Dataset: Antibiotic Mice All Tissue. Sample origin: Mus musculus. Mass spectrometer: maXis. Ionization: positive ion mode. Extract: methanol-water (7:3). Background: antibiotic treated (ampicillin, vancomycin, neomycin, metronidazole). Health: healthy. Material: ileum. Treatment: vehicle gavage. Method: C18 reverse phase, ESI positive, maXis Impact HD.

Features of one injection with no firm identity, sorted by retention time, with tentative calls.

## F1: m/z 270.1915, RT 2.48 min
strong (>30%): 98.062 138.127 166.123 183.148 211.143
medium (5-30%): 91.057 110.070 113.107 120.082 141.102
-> Low-mass fragments fit 113.107 C6H13N2+, 110.070 C5H8N3+. Often a marker: 110.070 (histidine immonium); isomers are possible. No formula scored well. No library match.

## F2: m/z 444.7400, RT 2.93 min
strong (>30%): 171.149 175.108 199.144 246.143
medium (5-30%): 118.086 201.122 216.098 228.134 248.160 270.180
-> Low-mass fragments fit 171.149 C9H19N2O+, 118.086 C5H12NO2+. No formula scored well. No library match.

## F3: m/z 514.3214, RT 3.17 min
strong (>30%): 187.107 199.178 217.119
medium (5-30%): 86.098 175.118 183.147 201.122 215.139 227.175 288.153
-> No formula scored well. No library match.

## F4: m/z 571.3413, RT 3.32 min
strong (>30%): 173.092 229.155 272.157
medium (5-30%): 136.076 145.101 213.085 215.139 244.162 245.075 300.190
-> Low-mass fragments fit 145.101 C11H13+, 136.076 C8H10NO+. Often a marker: 136.076 (tyrosine immonium); isomers are possible. No formula scored well. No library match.

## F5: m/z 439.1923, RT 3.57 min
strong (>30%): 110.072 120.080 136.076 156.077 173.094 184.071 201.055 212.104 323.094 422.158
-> Low-mass fragments fit 136.076 C8H10NO+, 120.080 C8H10N+. Often a marker: 136.076 (tyrosine immonium), 120.080 (phenylalanine immonium); isomers are possible. No formula scored well. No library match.

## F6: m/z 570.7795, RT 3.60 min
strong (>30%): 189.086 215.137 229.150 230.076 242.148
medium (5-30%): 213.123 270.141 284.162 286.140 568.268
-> No formula scored well. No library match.

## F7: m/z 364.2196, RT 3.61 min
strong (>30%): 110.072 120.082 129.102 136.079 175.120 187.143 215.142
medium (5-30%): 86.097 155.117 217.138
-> No formula scored well. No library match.

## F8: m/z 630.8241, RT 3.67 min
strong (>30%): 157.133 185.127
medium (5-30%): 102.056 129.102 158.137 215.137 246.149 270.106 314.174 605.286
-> Low-mass fragments fit 157.133 C8H17N2O+, 129.102 C6H13N2O+. No formula scored well. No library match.

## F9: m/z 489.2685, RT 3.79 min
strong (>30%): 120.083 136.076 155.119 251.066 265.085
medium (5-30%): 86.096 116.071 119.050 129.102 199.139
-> Tentative composition C25H37N4O6+. A better scan would help confirm this.

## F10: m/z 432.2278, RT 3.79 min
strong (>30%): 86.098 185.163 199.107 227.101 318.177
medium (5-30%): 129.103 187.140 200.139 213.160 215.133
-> Low-mass fragments fit 129.103 C6H13N2O+. No formula scored well. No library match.

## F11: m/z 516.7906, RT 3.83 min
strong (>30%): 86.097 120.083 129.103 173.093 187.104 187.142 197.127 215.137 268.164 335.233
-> Low-mass fragments fit 86.097 C5H12N+. Often a marker: 86.097 (leucine or isoleucine immonium); isomers are possible. No formula scored well. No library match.

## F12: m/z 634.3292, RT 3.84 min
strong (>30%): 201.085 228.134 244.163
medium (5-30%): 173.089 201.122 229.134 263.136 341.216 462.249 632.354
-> No formula scored well. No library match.

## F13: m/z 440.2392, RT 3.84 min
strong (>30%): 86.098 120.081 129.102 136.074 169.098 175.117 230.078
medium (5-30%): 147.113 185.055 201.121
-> Low-mass fragments fit 120.081 C8H10N+. Often a marker: 120.081 (phenylalanine immonium); isomers are possible. No formula scored well. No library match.

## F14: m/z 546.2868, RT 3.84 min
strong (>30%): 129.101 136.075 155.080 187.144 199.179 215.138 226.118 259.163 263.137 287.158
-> Tentative composition C22H40N7O9+. This spectrum alone may not be enough to confirm it.

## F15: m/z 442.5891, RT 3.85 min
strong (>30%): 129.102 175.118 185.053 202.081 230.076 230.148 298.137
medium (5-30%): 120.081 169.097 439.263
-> Low-mass fragments fit 129.102 C6H13N2O+, 120.081 C8H10N+. Often a marker: 120.081 (phenylalanine immonium); isomers are possible. No formula scored well. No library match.

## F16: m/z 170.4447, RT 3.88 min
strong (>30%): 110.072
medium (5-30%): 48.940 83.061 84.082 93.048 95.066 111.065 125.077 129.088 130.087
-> No formula scored well. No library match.

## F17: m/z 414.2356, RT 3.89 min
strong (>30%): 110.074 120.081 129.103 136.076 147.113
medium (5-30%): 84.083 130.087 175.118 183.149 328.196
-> Low-mass fragments fit 136.076 C8H10NO+, 120.081 C8H10N+. Often a marker: 136.076 (tyrosine immonium), 120.081 (phenylalanine immonium); isomers are possible. No formula scored well. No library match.

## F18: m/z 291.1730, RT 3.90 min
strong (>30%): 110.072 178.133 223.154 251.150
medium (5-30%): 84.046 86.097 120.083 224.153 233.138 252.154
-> Low-mass fragments fit 86.097 C5H12N+. No formula scored well. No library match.

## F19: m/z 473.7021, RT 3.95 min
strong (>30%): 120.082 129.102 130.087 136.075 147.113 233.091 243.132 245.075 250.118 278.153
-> Low-mass fragments fit 136.075 C8H10NO+, 130.087 C6H12NO2+. Often a marker: 136.075 (tyrosine immonium); isomers are possible. No formula scored well. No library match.

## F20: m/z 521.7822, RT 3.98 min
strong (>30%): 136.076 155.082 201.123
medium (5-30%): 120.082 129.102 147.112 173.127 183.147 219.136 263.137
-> Low-mass fragments fit 147.112 C6H15N2O2+, 136.076 C8H10NO+. Often a marker: 136.076 (tyrosine immonium); isomers are possible. No formula scored well. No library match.

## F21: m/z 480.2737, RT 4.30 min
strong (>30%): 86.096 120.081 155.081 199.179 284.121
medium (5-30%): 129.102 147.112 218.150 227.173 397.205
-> Tentative composition C26H42NO5S+. A better scan would help confirm this. Much of the strong signal is not assigned to this ion.

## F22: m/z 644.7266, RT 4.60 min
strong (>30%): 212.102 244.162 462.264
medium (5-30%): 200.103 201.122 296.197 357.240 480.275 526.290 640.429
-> No formula scored well. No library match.

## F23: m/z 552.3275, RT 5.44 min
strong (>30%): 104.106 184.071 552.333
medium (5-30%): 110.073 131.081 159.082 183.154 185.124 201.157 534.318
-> Low-mass fragments fit 131.081 C5H11N2O2+, 104.106 C5H14NO+. Often a marker: 104.106 (choline); isomers are possible. No formula scored well. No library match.

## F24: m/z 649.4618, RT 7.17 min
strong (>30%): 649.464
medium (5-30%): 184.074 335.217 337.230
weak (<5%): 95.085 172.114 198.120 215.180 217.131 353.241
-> Low-mass fragments fit 95.085 C7H11+. No formula scored well. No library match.

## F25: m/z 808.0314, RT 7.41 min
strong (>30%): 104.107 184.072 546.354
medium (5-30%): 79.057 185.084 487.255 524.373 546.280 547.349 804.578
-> Low-mass fragments fit 104.107 C5H14NO+. Often a marker: 104.107 (choline); isomers are possible. No formula scored well. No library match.

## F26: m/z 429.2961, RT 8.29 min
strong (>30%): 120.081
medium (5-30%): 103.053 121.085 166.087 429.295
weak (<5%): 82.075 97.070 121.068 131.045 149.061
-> Low-mass fragments fit 120.081 C8H10N+, 103.053 C8H7+. Often a marker: 120.081 (phenylalanine immonium); isomers are possible. No formula scored well. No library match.
